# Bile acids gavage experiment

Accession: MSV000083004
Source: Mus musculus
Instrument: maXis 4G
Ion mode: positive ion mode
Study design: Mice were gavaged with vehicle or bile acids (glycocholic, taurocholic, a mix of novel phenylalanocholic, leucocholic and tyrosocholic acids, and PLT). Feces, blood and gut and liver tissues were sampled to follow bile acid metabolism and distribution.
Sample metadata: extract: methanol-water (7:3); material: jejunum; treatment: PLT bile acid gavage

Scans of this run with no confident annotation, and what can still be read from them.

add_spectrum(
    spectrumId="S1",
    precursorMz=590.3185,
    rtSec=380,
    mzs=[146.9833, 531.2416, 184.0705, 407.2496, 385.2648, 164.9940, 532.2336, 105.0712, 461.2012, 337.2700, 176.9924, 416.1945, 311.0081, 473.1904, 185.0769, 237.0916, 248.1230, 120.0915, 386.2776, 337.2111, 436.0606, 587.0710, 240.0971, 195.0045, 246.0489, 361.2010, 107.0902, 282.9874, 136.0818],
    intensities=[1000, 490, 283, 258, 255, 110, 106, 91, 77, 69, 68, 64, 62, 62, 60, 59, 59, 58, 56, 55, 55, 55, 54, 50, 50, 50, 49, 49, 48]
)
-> Tentatively the lipid LPC 22:6 (C30H50NO7P, [M+Na]+). This scan alone may not settle the call. Confidence 0.65.

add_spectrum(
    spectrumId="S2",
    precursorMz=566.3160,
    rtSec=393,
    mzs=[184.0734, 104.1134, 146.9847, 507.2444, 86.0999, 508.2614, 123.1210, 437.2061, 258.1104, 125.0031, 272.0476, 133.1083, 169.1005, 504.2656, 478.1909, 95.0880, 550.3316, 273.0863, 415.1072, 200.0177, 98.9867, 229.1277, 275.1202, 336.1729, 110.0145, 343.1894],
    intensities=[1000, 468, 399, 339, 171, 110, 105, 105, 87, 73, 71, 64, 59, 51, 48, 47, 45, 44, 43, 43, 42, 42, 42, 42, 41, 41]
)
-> Fragments: 437.2061 C21H35NaO6P+, 273.0863 C10H19NaO5P+, 169.1005 C13H13+, 146.9847 C4H4O4P+. Ion formula probably C28H50NNaO7P+. Confidence 0.59.

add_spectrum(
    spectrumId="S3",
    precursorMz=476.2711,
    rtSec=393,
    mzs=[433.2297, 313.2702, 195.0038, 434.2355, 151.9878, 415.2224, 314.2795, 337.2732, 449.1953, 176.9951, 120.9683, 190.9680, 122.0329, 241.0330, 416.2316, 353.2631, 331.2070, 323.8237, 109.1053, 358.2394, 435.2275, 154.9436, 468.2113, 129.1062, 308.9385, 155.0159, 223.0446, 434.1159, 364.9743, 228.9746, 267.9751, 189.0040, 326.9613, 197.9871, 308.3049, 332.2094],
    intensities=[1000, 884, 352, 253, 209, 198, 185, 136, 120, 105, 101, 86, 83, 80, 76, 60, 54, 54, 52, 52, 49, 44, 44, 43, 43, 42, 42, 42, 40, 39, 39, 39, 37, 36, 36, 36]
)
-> Main product ions: 415.2224 C19H37NaO6P+, 337.2732 C19H38NaO3+, 195.0038 C3H9NaO6P+, 120.9683 C2H2O4P+. Tentatively the lipid LPE 16:0 (C21H44NO7P, [M+Na]+).

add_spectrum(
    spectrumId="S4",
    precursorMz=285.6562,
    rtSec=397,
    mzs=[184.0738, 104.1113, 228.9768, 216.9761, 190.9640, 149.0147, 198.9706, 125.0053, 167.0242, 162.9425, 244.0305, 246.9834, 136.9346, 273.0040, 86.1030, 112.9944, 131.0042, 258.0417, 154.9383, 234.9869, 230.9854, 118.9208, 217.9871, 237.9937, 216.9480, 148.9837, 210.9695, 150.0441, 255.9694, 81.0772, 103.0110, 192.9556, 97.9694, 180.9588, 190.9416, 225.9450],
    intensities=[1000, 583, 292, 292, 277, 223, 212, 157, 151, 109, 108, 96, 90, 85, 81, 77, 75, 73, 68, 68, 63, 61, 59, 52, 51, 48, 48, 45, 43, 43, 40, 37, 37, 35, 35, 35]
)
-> Likely inorganic or metal-containing ion. This scan alone may not settle the call. Confidence 0.75.

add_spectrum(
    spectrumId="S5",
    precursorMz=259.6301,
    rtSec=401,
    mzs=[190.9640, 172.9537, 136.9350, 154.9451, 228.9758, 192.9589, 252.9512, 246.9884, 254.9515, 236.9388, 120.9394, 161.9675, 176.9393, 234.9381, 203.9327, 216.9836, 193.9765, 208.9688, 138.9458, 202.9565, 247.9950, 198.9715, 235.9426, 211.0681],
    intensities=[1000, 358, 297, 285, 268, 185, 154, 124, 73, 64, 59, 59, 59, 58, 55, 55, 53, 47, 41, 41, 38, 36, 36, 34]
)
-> Likely inorganic or metal-containing ion. Confidence 0.80.

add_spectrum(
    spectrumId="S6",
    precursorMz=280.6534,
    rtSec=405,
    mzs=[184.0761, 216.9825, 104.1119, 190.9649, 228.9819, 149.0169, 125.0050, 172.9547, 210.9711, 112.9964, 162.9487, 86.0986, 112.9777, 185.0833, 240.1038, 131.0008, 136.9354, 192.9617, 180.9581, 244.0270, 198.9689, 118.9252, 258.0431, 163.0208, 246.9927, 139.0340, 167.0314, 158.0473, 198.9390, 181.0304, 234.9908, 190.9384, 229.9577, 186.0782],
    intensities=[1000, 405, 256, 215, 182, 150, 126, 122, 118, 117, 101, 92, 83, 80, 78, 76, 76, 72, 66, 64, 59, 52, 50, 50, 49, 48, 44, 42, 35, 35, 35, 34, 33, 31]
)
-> Likely inorganic or metal-containing ion. This scan alone may not settle the call. Confidence 0.73.

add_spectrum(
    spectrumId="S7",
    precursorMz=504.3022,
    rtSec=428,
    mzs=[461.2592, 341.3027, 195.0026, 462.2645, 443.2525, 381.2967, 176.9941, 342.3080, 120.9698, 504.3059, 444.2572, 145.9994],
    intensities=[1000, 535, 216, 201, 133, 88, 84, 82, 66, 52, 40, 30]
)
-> The ion is C23H48NNaO7P+. This scan alone may not settle the call. Some main peaks are unassigned, so the spectrum may be mixed.

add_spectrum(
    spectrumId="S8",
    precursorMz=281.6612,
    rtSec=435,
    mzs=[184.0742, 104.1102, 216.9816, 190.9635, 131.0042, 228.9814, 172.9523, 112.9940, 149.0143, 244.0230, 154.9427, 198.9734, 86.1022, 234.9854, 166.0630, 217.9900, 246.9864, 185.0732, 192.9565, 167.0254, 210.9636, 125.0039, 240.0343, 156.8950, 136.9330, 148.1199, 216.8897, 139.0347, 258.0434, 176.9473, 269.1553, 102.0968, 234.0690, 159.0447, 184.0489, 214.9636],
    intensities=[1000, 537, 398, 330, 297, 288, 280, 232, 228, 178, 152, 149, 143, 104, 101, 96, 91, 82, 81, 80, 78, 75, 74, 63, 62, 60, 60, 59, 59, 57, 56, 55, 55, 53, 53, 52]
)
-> Likely inorganic or metal-containing ion. This scan alone may not settle the call. Confidence 0.72.

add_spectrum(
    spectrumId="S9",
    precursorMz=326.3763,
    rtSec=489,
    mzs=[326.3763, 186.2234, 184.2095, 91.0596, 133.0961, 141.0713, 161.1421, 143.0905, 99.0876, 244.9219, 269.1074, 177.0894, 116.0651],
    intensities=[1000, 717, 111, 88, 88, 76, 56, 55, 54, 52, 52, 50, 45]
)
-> The ion is C22H48N+.

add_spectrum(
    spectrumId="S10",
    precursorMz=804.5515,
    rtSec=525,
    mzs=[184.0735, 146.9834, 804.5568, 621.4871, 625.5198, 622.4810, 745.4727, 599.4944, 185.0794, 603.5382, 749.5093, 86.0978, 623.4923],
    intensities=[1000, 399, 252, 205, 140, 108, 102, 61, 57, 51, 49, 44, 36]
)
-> Fragments: 749.5093 C43H74O8P+, 184.0735 C5H15NO4P+, 146.9834 C4H4O4P+. C46H79NO8P+; most likely C46H78NO8P as [M+H]+. No structure assigned. Confidence 0.87.

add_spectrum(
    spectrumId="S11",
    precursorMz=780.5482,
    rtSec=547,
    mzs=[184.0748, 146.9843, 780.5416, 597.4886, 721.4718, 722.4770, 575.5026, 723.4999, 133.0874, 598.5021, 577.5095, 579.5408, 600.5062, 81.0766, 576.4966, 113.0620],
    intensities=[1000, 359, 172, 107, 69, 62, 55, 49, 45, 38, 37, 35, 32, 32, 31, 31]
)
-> Fragments: 722.4770 C38H70NNaO8P+, 146.9843 C4H4O4P+. Ion formula probably C42H80NNaO8P+. Confidence 0.62.

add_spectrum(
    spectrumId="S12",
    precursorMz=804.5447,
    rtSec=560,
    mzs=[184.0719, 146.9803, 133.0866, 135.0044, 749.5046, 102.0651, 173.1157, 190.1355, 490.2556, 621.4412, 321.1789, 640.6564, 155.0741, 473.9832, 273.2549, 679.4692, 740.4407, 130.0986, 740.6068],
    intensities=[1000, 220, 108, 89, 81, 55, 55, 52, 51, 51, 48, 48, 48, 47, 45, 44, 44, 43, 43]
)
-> Ion formula probably C46H79NO8P+. This scan alone may not settle the call. Confidence 0.86.

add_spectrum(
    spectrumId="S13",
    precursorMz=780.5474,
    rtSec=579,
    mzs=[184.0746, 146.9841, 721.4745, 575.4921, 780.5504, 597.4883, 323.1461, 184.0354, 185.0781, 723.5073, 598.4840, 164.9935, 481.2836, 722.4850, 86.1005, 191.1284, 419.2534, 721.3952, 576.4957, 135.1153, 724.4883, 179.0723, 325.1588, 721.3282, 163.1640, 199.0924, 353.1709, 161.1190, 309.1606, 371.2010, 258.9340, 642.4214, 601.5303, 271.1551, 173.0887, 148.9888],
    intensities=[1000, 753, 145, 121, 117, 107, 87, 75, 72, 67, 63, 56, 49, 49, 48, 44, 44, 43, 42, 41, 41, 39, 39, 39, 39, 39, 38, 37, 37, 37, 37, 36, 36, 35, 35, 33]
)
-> C44H79NO8P+; most likely C44H78NO8P as [M+H]+. No structure assigned. Likely class: Glycerophospholipids. Confidence 0.84.

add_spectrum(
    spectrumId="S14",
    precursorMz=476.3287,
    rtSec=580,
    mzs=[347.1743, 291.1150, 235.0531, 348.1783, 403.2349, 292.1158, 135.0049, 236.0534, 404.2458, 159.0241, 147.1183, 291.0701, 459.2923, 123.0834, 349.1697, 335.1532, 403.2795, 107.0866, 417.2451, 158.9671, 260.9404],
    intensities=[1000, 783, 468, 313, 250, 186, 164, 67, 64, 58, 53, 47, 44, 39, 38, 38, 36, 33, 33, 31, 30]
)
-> Ion formula probably C28H47NO3P+. This scan alone may not settle the call.

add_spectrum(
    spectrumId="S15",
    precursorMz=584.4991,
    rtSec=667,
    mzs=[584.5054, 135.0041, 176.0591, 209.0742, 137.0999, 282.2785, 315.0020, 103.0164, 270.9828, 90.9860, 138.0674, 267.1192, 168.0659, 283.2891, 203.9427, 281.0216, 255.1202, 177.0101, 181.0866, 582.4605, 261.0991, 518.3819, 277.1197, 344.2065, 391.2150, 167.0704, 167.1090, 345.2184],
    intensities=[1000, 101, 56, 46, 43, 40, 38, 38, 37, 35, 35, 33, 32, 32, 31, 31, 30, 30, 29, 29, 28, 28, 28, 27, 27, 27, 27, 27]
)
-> The ion is C36H67NNaO3+. This ion alone may not settle the call.

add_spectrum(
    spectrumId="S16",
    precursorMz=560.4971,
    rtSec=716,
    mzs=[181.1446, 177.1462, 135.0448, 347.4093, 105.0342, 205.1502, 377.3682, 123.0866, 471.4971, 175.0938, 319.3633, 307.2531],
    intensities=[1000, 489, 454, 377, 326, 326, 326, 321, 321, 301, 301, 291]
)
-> The ion is C34H67NNaO3+. This ion alone may not settle the call.
